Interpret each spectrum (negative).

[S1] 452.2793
major (>30%): 255.2327 [C16H31O2-] 256.2386 373.2238 409.2462
moderate (5-30%): 255.2408 333.1757 452.2737 [C21H43NO7P- (precursor)] 391.2279 [C19H36O6P-] 176.9705 152.9945 [C3H6O5P-] 229.9665 96.9613 174.8658 386.2141 [C19H33NO5P-] 142.0664 [C10H8N-] 297.2481 365.0351 253.1738 279.2336 [C18H31O2-] 127.9950 315.2567 [C18H35O4-] 95.9581 192.8463 112.9849 391.2367 302.3492 264.0981 298.0817
Annotation?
A weak lead: LPE 16:0, C21H44NO7P, [M-H]-. Confidence 0.58. Retention 521 s. Collision energy 15.

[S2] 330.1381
major (>30%): 330.1380 [C15H24NO5S- (precursor)]
moderate (5-30%): 179.1428 [C12H19O-]
minor (<5%): 124.0070 [C2H6NO3S-] 106.9810 [C2H3O3S-] 79.9575 253.0513 247.1003 [C11H19O4S-] 268.2379 177.1301 [C12H17O-] 205.0500 205.0872 [C12H13O3-] 280.0363 183.0266 [C12H7S-] 190.0295 273.0674 82.9612 111.0447 [C6H7O2-] 248.1010 181.0480 62.8940 306.9554 180.0407 224.9454 80.9637 250.9776
Identity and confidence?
Tentative composition C15H24NO5S-. Confidence 0.64. Retention 463 s. Collision energy 15.

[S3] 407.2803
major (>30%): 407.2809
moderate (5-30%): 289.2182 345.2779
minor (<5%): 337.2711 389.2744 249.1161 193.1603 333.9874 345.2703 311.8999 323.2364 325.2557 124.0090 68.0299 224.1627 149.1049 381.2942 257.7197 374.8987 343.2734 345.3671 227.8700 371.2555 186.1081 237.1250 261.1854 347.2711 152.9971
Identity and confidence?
Likely formula C24H40O5 ([M-H]-, ion C24H39O5-). Retention 446 s. Collision energy 15.

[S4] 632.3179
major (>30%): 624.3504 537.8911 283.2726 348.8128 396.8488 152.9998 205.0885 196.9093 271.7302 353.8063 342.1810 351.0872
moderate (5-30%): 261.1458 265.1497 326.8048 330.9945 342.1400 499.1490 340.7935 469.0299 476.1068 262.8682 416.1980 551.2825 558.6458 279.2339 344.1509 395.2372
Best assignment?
Tentative composition C28H52NNaO11P-. This ion alone may not settle the call. Some main peaks are unassigned, so the spectrum may be mixed. Retention 510 s. Collision energy 15.

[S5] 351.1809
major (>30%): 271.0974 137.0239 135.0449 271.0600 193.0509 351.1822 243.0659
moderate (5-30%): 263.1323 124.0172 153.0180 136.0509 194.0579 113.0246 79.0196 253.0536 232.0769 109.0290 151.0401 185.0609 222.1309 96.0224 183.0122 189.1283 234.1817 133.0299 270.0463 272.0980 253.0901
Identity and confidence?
Formula: undetermined. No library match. The spectrum may be mixed. Retention 451 s. Collision energy 15.

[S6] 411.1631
major (>30%): 343.1754
moderate (5-30%): 344.1785 113.0250 [C5H5O3-] 344.1520 85.0288 [C4H5O2-] 342.1371 249.1138 [C14H17O4-]
minor (<5%): 193.0855 187.0968
Annotation?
Tentative composition C18H28NaO9-. This ion alone may not settle the call. Confidence 0.67. Retention 427 s. Collision energy 15.

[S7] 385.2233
major (>30%): 385.2225
moderate (5-30%): 113.0242 [C5H5O3-] 85.0305 [C4H5O2-] 82.0189 75.0082 [C2H3O3-] 325.2024 [C18H29O5-]
minor (<5%): 367.2106 [C20H31O6-] 95.0137 [C5H3O2-] 211.1530 87.0100 [C3H3O3-] 375.7821 71.0134 [C3H3O2-] 267.1979 [C16H27O3-] 106.1268 265.1480 230.0089 139.8296 158.9657 228.7590 72.9933 [C2HO3-] 214.0826 339.7032 383.2154 226.2096 171.7928 221.1936 334.3326 368.2163
Best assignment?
Tentative composition C20H33O7-. Confidence 0.83. Retention 475 s. Collision energy 15.

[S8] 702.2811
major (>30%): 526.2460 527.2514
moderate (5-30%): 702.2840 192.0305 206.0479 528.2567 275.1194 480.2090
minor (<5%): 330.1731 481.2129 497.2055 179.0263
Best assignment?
Mass differences fit C6H8O6 to 526.2460. Formula candidates: C32H48NO14S- (89% of fragment height). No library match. Retention 473 s. Collision energy 15.

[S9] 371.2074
major (>30%): 371.2070 [C19H31O7- (precursor)]
moderate (5-30%): 113.0230 [C5H5O3-] 75.0090 [C2H3O3-] 353.1952 [C19H29O6-]
minor (<5%): 95.0143 [C5H3O2-] 353.2035 311.1455 253.1828 [C15H25O3-] 85.0284 [C4H5O2-] 191.0367 [C10H7O4-] 305.1461 247.0401 115.0566 [C9H7-] 211.1331 [C12H19O3-] 235.8728 271.0532 254.1879 101.0217 212.9423 250.0421 222.0727 232.0760 225.0091 150.0563 177.0046 [C5H5O7-] 295.1895 [C17H27O4-] 311.1877 [C17H27O5-] 55.0177 [C3H3O-]
Which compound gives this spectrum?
Tentative composition C19H31O7-. Confidence 0.84. Retention 453 s. Collision energy 15.

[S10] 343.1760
major (>30%): 343.1766 [C17H27O7- (precursor)]
moderate (5-30%): 85.0290 [C4H5O2-] 113.0249 [C5H5O3-] 124.0075 283.1555 [C15H23O5-] 126.9251 219.1027
minor (<5%): 87.0084 [C3H3O3-] 75.0088 [C2H3O3-] 326.1685 85.0323 338.3704 225.1488 [C13H21O3-] 99.0088 [C4H3O3-] 299.8503 106.9801 95.0139 [C5H3O2-] 101.0251 [C4H5O3-] 114.0252 325.1644 [C17H25O6-] 267.0622 115.0016 283.1454 262.7191 129.0193 [C5H5O4-] 71.0133 [C3H3O2-] 155.0299 230.0997
What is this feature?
Tentative composition C17H27O7-. Confidence 0.82. Retention 426 s. Collision energy 15.

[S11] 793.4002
major (>30%): 673.3943 [C38H57O10-] 793.3963 [C41H61O15- (precursor)] 631.3880 344.1539
moderate (5-30%): 674.3974 632.3866 633.3909 479.2781 [C30H39O5-] 598.5372 676.4093 672.3868 584.7209 674.3807 75.0081 [C2H3O3-] 486.3622 652.0140 554.3470 620.1420 491.3545 [C33H47O3-] 634.4023 690.4041 113.0233 [C5H5O3-] 121.0269 137.0256 [C7H5O3-] 693.6880 434.8917 587.0159 638.0707
Which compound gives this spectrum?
Tentatively Betavulgaroside IV, CC1(C)CCC2(C(=O)O)CCC3(C)C(=CCC4C5(C)CCC(OC6OC(C(=O)O)C(O)C(OC(OCC(=O)O)C(O)C(=O)O)C6O)C(C)(C)C5CCC43C)C2C1 or a related isomer (C41H62O15, [M-H]-). Class: Prenol lipids. This scan alone may not settle the call. Confidence 0.60. Retention 497 s. Collision energy 15.
Ranked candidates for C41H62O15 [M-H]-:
Betavulgaroside IV, CC1(C)CCC2(C(=O)O)CCC3(C)C(=CCC4C5(C)CCC(OC6OC(C(=O)O)C(O)C(OC(OCC(=O)O)C(O)C(=O)O)C6O)C(C)(C)C5CCC43C)C2C1 0.60
none of these 0.40

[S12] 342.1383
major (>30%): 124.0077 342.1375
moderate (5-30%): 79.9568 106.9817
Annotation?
Formula candidates: C16H24NO5S- (64% of fragment height). The first would be C16H25NO5S as [M-H]-. Under C16H24NO5S-: fragments: 124.0077 C2H6NO3S-, 106.9817 C2H3O3S-. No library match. Retention 464 s. Collision energy 15.

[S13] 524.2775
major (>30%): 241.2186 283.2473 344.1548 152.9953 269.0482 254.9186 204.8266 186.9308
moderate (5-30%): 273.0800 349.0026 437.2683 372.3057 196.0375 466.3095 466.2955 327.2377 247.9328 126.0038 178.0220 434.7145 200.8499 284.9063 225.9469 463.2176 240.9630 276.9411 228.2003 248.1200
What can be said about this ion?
Composition C27H43NO7P-; not identified further. This scan alone may not settle the call. Retention 502 s. Collision energy 15.

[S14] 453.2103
major (>30%): 385.2227 386.2294
moderate (5-30%): 85.0307 [C4H5O2-] 115.9763 407.9828 453.2131 [C21H34NaO9- (precursor)] 206.8988 211.8733 381.0664 186.9279 180.9148 255.2344 [C16H31O2-] 272.8736 314.0793 242.8554 256.2385 109.1384 251.1329 274.0702 123.0095 379.2978 281.2451 158.9753 358.0064 361.1694 119.0475 [C6H8NaO-] 275.0477 363.9891
Annotation?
Tentative composition C21H34NaO9-. This ion alone may not settle the call. Confidence 0.63. Retention 476 s. Collision energy 15.

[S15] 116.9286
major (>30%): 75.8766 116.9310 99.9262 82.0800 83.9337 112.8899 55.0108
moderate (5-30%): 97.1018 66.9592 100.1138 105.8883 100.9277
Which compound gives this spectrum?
Formula: undetermined. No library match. Retention 450 s. Collision energy 15.

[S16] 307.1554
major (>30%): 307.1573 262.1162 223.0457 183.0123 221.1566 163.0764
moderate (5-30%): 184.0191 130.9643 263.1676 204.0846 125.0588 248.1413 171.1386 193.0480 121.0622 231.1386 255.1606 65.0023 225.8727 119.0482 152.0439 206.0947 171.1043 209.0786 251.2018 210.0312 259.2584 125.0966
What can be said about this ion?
Tentative composition C17H23O5-. Retention 479 s. Collision energy 15.

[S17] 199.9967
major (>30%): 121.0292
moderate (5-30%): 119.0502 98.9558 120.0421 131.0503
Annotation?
Formula candidates: C6H6N3OS2- (62% of fragment height). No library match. Retention 457 s. Collision energy 15.

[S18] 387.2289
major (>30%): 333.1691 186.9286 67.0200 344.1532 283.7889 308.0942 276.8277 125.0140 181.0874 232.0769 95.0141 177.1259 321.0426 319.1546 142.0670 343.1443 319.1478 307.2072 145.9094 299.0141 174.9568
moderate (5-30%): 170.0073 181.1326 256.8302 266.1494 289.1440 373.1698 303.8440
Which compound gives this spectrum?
Tentative composition C20H33O7-. The selected precursor is its M+2 isotope peak. Retention 477 s. Collision energy 15.

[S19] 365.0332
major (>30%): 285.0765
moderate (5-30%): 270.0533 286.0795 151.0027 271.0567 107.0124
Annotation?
Mass differences fit SO3 to 285.0765. Formula candidates: C10H14N4O7PS- (84% of fragment height). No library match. Retention 434 s. Collision energy 15.

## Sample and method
Mass spectrometer: Waters SYNAPT G2-S
